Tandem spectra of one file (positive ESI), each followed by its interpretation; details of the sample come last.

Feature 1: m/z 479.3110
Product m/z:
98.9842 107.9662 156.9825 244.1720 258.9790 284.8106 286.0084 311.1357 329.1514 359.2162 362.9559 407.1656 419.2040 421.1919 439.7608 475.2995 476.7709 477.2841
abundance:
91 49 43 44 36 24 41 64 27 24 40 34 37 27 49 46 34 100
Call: Best ion formula, uncertain: C24H48O7P+. This scan alone may not settle the call. Eluted at 10.1 min.

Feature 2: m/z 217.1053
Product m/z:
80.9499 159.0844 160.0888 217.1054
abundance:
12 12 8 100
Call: Likely inorganic or metal-containing ion. This scan alone may not settle the call. Eluted at 10.1 min.

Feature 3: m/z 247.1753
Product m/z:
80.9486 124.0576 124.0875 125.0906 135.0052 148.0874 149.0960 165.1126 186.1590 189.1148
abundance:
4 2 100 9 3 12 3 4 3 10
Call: Formula candidates: C10H23N4O3+ (60% of fragment height). Eluted at 10.2 min.

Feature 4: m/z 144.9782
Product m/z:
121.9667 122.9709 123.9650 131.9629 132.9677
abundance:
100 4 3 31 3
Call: Likely inorganic or metal-containing ion. Eluted at 10.3 min.

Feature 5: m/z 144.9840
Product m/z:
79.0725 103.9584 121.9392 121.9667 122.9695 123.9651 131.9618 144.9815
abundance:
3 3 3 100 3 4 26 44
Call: Best ion formula, uncertain: C5H2N2NaS+. This scan alone may not settle the call. Much of the strong signal is not assigned to this ion. Eluted at 10.3 min.

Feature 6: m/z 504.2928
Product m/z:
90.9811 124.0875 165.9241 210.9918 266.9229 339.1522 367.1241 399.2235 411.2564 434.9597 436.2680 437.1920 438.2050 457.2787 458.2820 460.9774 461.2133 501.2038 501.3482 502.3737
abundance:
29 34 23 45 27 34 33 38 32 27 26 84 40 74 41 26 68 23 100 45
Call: Best ion formula, uncertain: C26H43NNaO7+. This scan alone may not settle the call. Eluted at 10.3 min.

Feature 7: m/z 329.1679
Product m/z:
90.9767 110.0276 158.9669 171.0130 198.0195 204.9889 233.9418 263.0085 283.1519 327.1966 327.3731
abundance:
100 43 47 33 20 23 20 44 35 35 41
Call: Best ion formula, uncertain: C19H25N2OS+. Eluted at 10.3 min.

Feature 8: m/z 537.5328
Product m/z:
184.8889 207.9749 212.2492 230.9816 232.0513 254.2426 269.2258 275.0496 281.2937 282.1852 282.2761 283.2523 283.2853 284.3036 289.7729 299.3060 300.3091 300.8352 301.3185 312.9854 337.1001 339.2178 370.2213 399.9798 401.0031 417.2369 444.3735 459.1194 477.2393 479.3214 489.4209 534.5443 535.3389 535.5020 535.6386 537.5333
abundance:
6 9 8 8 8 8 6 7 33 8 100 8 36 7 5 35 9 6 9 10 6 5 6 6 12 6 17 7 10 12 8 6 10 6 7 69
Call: The ion is C34H69N2O2+. This scan alone may not settle the call. Eluted at 10.4 min.

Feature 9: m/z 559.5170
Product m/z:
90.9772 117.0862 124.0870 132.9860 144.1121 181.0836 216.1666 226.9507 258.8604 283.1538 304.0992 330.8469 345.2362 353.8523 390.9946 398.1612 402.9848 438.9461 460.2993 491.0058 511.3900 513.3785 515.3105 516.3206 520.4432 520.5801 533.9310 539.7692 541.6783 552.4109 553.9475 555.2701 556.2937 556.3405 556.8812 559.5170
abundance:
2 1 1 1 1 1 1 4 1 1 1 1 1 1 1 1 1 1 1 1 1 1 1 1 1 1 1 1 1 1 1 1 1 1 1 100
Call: Best ion formula, uncertain: C34H68N2NaO2+. Another ion of the same compound would help confirm this. Eluted at 10.4 min.

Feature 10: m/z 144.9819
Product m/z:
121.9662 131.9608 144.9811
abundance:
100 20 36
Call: Likely inorganic or metal-containing ion. Eluted at 10.5 min.

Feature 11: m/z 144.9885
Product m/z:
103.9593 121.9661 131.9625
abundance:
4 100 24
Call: Likely inorganic or metal-containing ion. Eluted at 10.5 min.

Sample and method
Species: Homo sapiens
Acquired on: maXis
Study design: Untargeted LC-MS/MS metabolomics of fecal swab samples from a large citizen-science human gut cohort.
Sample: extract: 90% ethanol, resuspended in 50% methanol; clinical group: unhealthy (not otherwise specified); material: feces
Study: AmericanGut3K dataset
Keywords: Fecal
